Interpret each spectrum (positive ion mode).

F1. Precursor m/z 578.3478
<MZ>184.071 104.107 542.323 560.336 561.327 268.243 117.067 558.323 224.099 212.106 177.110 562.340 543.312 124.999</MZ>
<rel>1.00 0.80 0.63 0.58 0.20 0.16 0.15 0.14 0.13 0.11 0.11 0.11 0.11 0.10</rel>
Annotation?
Losses from the precursor: H2O to 560.336. By mass alone: 104.107 C5H14NO+. Commonly read as 104.107 (choline), though other structures fit. Eluted at 291 s.

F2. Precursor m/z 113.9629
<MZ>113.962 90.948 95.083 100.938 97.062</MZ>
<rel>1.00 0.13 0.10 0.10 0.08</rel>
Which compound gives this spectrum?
Likely inorganic or metal-containing ion. A better scan would help confirm this. Eluted at 293 s.

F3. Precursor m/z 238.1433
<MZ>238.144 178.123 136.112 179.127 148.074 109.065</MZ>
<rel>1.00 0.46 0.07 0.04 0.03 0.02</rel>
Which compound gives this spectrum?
The ion is C13H20NO3+. A better scan would help confirm this. Eluted at 294 s.

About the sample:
Source: Homo sapiens
Instrument: maXis 4G
Preparation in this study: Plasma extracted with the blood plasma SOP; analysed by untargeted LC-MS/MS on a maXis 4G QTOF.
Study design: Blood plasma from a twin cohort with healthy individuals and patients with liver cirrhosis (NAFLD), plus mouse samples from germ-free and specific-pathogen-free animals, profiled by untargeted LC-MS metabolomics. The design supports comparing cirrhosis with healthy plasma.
Material: blood plasma
Clinical group: liver cirrhosis
Dataset: Nobel twin study blood plasma
